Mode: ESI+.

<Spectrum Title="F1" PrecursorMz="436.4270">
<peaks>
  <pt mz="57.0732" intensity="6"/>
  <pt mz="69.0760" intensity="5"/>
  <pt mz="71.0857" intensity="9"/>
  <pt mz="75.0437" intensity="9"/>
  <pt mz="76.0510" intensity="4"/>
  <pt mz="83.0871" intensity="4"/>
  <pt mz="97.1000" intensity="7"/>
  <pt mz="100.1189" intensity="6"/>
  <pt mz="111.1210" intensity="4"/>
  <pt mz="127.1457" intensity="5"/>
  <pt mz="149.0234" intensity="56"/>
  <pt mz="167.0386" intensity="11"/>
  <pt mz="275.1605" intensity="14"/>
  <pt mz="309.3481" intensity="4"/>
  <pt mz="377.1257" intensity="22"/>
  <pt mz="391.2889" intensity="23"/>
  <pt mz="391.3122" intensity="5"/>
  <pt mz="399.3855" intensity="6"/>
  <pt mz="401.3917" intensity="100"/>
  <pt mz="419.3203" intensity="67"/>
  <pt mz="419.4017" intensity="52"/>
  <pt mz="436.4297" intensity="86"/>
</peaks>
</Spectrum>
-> Low-mass fragments fit 75.0437 C3H7O2+, 71.0857 C5H11+. It comes off at 5.0 min.

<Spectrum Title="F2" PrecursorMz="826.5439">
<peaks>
  <pt mz="549.4879" intensity="100" label="C35H65O4+"/>
  <pt mz="809.5196" intensity="17" label="C41H78O13P+ loss of NH3"/>
  <pt mz="826.5450" intensity="19" label="C41H81NO13P+ precursor"/>
</peaks>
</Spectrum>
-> Likely formula C41H77O13P ([M+NH4]+, ion C41H81NO13P+). It comes off at 5.0 min.

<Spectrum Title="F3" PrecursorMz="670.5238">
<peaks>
  <pt mz="206.1888" intensity="36" label="C14H24N+"/>
  <pt mz="369.2195" intensity="3"/>
  <pt mz="369.2321" intensity="2"/>
  <pt mz="397.2474" intensity="2"/>
  <pt mz="472.4523" intensity="40" label="C32H58NO+ loss of C6H14O7"/>
  <pt mz="474.4625" intensity="4"/>
  <pt mz="481.3841" intensity="9"/>
  <pt mz="481.4267" intensity="3"/>
  <pt mz="490.4508" intensity="12" label="C36H58+•"/>
  <pt mz="490.4792" intensity="3"/>
  <pt mz="495.4124" intensity="2"/>
  <pt mz="635.5120" intensity="6"/>
  <pt mz="652.5173" intensity="100" label="C38H70NO7+ loss of H2O"/>
  <pt mz="653.4446" intensity="5"/>
  <pt mz="653.5071" intensity="6"/>
  <pt mz="653.5192" intensity="3"/>
  <pt mz="670.5256" intensity="55" label="C38H72NO8+ precursor"/>
</peaks>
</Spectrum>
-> A weak lead: HexCer 32:2;O2, C38H71NO8, [M+H]+. It comes off at 5.3 min.

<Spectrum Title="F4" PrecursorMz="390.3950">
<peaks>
  <pt mz="57.0353" intensity="8"/>
  <pt mz="57.0715" intensity="3"/>
  <pt mz="71.0863" intensity="4"/>
  <pt mz="75.0442" intensity="8" label="C3H7O2+"/>
  <pt mz="93.0548" intensity="14" label="C3H9O3+"/>
  <pt mz="355.3624" intensity="3"/>
  <pt mz="373.3672" intensity="100" label="C23H49O3+ loss of NH3"/>
  <pt mz="390.3942" intensity="26" label="C23H52NO3+ precursor"/>
</peaks>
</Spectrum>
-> Likely the lipid MG O-20:0 (C23H48O3, [M+NH4]+). It comes off at 5.3 min.

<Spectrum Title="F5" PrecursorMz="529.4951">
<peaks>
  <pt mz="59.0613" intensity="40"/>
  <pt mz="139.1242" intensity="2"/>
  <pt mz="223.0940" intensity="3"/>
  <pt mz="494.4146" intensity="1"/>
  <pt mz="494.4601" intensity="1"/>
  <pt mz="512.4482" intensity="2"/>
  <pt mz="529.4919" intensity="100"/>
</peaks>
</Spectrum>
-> Ion formula C31H65N2O4+; adduct and structure open. This ion alone may not settle the call. It comes off at 5.6 min.

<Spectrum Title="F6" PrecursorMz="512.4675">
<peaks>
  <pt mz="85.0290" intensity="2"/>
  <pt mz="241.1784" intensity="10" label="C14H25O3+"/>
  <pt mz="311.2587" intensity="84" label="C19H35O3+"/>
  <pt mz="477.3960" intensity="23"/>
  <pt mz="495.4066" intensity="4"/>
  <pt mz="512.4649" intensity="100" label="C31H62NO4+ precursor"/>
</peaks>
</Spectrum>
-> Ion formula probably C31H62NO4+. This ion alone may not settle the call. It comes off at 5.5 min.

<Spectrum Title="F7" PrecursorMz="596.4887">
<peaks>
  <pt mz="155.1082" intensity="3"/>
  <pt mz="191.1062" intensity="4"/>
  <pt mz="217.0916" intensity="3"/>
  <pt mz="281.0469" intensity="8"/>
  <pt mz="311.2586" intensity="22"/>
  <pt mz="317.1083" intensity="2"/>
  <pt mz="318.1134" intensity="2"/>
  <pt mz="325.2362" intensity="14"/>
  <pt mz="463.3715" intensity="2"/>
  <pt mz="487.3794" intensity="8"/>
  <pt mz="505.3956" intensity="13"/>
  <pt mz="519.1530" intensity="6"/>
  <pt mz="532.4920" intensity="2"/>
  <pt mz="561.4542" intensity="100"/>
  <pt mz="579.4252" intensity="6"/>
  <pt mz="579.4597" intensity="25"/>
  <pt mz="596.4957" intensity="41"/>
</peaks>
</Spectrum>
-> Ion formula C35H66NO6+; adduct and structure open. It comes off at 5.1 min.

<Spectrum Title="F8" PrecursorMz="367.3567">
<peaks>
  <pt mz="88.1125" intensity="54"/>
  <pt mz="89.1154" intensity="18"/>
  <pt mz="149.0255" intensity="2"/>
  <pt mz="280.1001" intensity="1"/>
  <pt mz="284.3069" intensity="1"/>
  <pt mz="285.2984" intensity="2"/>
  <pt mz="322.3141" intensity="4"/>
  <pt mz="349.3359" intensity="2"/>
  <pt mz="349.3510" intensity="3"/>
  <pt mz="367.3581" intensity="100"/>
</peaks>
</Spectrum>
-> Ion formula probably C24H47O2+. It comes off at 5.0 min.

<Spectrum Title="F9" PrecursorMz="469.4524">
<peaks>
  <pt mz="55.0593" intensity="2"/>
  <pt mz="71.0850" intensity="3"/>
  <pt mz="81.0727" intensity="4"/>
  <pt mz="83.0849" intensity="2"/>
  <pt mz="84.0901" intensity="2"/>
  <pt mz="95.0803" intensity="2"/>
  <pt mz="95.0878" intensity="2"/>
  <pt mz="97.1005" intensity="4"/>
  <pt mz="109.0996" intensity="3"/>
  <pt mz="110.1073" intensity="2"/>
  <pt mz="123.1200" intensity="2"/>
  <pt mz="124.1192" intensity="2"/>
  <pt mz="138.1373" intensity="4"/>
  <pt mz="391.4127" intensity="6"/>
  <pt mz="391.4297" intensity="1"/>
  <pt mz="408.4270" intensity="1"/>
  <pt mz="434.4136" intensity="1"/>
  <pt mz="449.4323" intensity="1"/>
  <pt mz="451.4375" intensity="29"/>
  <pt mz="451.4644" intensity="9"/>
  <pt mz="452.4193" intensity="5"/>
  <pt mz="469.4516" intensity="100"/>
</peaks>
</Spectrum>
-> Ion formula probably C30H59O3+. What was isolated is the M+2 isotope of that ion. It comes off at 5.3 min.

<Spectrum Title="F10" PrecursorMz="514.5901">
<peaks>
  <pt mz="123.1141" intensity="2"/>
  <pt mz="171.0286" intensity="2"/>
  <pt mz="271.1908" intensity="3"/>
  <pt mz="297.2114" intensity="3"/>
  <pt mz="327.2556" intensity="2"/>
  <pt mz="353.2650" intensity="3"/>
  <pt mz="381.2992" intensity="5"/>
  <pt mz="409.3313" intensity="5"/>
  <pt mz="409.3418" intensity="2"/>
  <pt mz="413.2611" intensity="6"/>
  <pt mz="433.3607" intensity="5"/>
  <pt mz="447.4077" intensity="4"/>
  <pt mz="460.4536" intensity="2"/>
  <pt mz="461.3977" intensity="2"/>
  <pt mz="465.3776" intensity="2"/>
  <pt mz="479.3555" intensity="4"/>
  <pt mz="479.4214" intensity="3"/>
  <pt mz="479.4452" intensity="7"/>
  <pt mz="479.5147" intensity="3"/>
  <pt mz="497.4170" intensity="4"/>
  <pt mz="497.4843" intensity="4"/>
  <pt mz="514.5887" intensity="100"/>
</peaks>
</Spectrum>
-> Unknown. It comes off at 5.4 min.

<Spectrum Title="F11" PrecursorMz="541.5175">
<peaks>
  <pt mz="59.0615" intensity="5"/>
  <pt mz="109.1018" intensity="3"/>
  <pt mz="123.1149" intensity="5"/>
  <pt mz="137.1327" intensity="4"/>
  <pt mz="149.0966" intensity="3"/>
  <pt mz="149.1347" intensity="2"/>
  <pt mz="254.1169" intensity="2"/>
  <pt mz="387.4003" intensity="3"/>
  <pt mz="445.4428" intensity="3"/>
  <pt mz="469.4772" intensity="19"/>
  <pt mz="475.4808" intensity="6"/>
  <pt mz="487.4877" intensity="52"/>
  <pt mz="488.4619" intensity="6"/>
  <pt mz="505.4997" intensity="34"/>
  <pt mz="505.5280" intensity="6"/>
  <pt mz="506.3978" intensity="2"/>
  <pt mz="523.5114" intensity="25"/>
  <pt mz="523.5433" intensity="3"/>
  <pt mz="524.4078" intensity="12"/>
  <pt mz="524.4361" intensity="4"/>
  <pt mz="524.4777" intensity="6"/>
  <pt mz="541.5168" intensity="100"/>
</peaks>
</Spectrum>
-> Low-mass fragments fit 149.0966 C10H13O+, 137.1327 C10H17+, 109.1018 C8H13+. It comes off at 5.3 min.

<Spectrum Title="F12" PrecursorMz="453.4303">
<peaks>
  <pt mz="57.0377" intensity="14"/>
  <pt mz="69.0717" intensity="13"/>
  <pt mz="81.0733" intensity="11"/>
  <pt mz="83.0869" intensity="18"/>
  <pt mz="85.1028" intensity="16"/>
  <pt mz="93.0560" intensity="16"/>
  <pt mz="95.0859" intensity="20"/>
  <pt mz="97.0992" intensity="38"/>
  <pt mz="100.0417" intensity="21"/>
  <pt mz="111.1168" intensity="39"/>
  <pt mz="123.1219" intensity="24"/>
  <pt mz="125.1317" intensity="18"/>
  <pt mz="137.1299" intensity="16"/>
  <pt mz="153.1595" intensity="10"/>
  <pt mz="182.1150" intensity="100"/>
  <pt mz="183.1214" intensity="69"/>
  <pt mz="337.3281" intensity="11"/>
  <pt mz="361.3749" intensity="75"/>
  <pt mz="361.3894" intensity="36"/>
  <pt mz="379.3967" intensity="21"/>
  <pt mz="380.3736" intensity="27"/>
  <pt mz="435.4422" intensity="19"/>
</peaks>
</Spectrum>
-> Ion formula probably C29H57O3+. This ion alone may not settle the call. It comes off at 5.5 min.

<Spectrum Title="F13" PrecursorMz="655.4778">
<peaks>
  <pt mz="120.9654" intensity="1"/>
  <pt mz="121.0641" intensity="3" label="C8H9O+"/>
  <pt mz="164.0090" intensity="3" label="C2H8NNaO4P+"/>
  <pt mz="201.0157" intensity="1"/>
  <pt mz="411.3562" intensity="1"/>
  <pt mz="469.3075" intensity="1" label="C24H47NaO5P+ loss of C10H22N2O"/>
  <pt mz="496.4427" intensity="1"/>
  <pt mz="514.4559" intensity="17" label="C32H61NNaO2+ loss of C2H8NO4P"/>
  <pt mz="514.5200" intensity="1" label="C32H68NO3+ loss of C2HNNaO3P"/>
  <pt mz="532.4675" intensity="4" label="C32H63NNaO3+ loss of C2H6NO3P"/>
  <pt mz="532.5035" intensity="2" label="C33H67NNaO2+ loss of CH2NO4P"/>
  <pt mz="541.4656" intensity="2"/>
  <pt mz="558.4803" intensity="4"/>
  <pt mz="612.4099" intensity="1"/>
  <pt mz="612.4349" intensity="7" label="C32H64NNaO6P+ loss of C2H5N"/>
  <pt mz="612.4636" intensity="3"/>
  <pt mz="621.4070" intensity="2"/>
  <pt mz="621.4343" intensity="1"/>
  <pt mz="638.3212" intensity="1"/>
  <pt mz="638.4548" intensity="11" label="C34H66NNaO6P+ loss of NH3"/>
  <pt mz="653.3671" intensity="1"/>
  <pt mz="655.4806" intensity="100" label="C34H69N2NaO6P+ precursor"/>
</peaks>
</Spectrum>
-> Likely formula C34H69N2O6P ([M+Na]+, ion C34H69N2NaO6P+). Class: Organic phosphoric acids and derivatives. A better scan would help confirm this. It comes off at 5.4 min.

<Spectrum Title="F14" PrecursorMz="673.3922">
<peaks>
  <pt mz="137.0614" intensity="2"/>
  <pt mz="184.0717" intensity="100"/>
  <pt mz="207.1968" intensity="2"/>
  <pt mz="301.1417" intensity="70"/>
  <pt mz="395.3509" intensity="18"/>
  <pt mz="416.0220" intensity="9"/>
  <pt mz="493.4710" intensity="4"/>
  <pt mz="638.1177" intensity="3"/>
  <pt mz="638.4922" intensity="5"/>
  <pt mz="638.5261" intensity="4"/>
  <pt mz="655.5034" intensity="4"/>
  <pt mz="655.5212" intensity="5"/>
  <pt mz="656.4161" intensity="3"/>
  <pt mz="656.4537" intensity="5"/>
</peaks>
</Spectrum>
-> Formula candidates: C45H53O5+ 0.10. It comes off at 5.3 min.

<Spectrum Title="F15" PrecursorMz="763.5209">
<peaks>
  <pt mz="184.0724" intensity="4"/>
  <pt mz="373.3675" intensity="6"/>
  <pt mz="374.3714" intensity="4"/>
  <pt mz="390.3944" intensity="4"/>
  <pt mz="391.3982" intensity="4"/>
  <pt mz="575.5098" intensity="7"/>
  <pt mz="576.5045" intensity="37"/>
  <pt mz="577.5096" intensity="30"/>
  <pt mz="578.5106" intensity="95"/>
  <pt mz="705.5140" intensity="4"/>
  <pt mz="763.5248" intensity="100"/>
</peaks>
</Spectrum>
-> Ion formula probably C42H77NaO8P+. This ion alone may not settle the call. It comes off at 5.3 min.

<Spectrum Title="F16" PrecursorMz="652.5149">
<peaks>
  <pt mz="206.1884" intensity="35"/>
  <pt mz="207.1705" intensity="1"/>
  <pt mz="224.1991" intensity="1"/>
  <pt mz="472.4522" intensity="35" label="C32H58NO+ loss of C6H12O6"/>
  <pt mz="474.4658" intensity="4" label="C32H60NO+ loss of C6H10O6"/>
  <pt mz="490.4621" intensity="5" label="C32H60NO2+ loss of C6H10O5"/>
  <pt mz="490.4846" intensity="1"/>
  <pt mz="634.4294" intensity="1"/>
  <pt mz="635.3987" intensity="2"/>
  <pt mz="652.5151" intensity="100" label="C38H70NO7+ precursor"/>
</peaks>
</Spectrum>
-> Likely the lipid HexCer 32:2;O2 (C38H71NO8, [M+H-H2O]+). It comes off at 5.3 min.

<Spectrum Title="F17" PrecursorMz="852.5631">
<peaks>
  <pt mz="575.5018" intensity="100" label="C37H67O4+"/>
  <pt mz="835.5342" intensity="19" label="C43H80O13P+ loss of NH3"/>
  <pt mz="852.5605" intensity="15" label="C43H83NO13P+ precursor"/>
</peaks>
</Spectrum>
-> Likely formula C43H79O13P ([M+NH4]+, ion C43H83NO13P+). Class: Glycerophospholipids. It comes off at 5.2 min.

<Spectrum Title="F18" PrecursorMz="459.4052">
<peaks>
  <pt mz="59.0630" intensity="11"/>
  <pt mz="97.0972" intensity="7"/>
  <pt mz="117.0491" intensity="12"/>
  <pt mz="117.0588" intensity="5"/>
  <pt mz="301.1366" intensity="41"/>
  <pt mz="301.1685" intensity="4"/>
  <pt mz="392.3626" intensity="15"/>
  <pt mz="410.3849" intensity="5"/>
  <pt mz="424.3881" intensity="26"/>
  <pt mz="424.4274" intensity="5"/>
  <pt mz="441.3933" intensity="100" label="C27H53O4+ loss of H2O"/>
  <pt mz="442.4003" intensity="16"/>
</peaks>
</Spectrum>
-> Ion formula probably C27H55O5+. It comes off at 5.4 min.

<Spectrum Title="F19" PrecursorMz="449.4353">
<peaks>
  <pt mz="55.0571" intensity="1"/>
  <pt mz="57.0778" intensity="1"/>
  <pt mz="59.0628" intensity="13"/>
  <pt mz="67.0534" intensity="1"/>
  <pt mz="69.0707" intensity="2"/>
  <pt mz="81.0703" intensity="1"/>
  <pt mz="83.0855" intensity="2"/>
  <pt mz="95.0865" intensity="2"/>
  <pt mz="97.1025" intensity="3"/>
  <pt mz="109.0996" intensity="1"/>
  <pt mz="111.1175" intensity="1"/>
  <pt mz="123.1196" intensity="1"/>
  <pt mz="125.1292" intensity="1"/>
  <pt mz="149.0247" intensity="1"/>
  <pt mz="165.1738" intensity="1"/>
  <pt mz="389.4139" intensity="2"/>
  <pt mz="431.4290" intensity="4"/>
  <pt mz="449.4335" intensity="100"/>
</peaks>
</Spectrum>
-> Ion formula C30H57O2+; adduct and structure open. This ion alone may not settle the call. It comes off at 5.3 min.

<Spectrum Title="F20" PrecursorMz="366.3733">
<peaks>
  <pt mz="88.0759" intensity="2"/>
  <pt mz="88.1126" intensity="100" label="C5H14N+"/>
  <pt mz="284.2937" intensity="2"/>
  <pt mz="349.3497" intensity="3"/>
  <pt mz="366.3734" intensity="24" label="C24H48NO+ precursor"/>
</peaks>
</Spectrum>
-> [M+H]+ of C24H47NO; a weak lead is N-pentylnonadec-9-enamide, CCCCCCCCCC=CCCCCCCCC(=O)NCCCCC or something close to it. It comes off at 5.5 min.
Possible structures for C24H47NO [M+H]+ (probability): N-pentylnonadec-9-enamide, CCCCCCCCCC=CCCCCCCCC(=O)NCCCCC, p=16%; not listed, p=84%

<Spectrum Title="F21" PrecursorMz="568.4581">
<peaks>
  <pt mz="163.1488" intensity="3"/>
  <pt mz="311.2586" intensity="100" label="C19H35O3+"/>
  <pt mz="496.4885" intensity="2"/>
  <pt mz="502.5164" intensity="2"/>
  <pt mz="514.5018" intensity="4"/>
  <pt mz="532.5305" intensity="3"/>
  <pt mz="533.4209" intensity="77" label="C33H57O5+ loss of H2O + NH3"/>
  <pt mz="550.5189" intensity="3"/>
  <pt mz="551.4565" intensity="2"/>
  <pt mz="568.4562" intensity="45" label="C33H62NO6+ precursor"/>
</peaks>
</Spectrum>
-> Ion formula probably C33H62NO6+. It comes off at 5.4 min.

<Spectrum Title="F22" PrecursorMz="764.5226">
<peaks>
  <pt mz="184.0728" intensity="12" label="C5H15NO4P+"/>
  <pt mz="545.4680" intensity="1"/>
  <pt mz="575.5052" intensity="7"/>
  <pt mz="576.5063" intensity="1"/>
  <pt mz="577.5081" intensity="6"/>
  <pt mz="578.4942" intensity="1" label="C39H64NO2+ loss of C4H11O6P"/>
  <pt mz="578.5127" intensity="2"/>
  <pt mz="579.5165" intensity="12"/>
  <pt mz="747.4944" intensity="1" label="C43H72O8P+ loss of NH3"/>
  <pt mz="747.5309" intensity="1"/>
  <pt mz="762.0660" intensity="1"/>
  <pt mz="764.5265" intensity="100" label="C43H75NO8P+ precursor"/>
</peaks>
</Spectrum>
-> Ion formula probably C43H75NO8P+. Class: Glycerophospholipids. It comes off at 5.2 min.

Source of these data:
Organism or sample type: Aedes albopictus
Treatment: long day photoperiod (16h light:8h dark), non-diapause
Time: 11 days post-oviposition
Method: QTOF positive mode
Material: eggs
Dataset: Metabolomics Workbench ST000722 - GNPS - Metabolomics of Diapause in Aedes albopictus
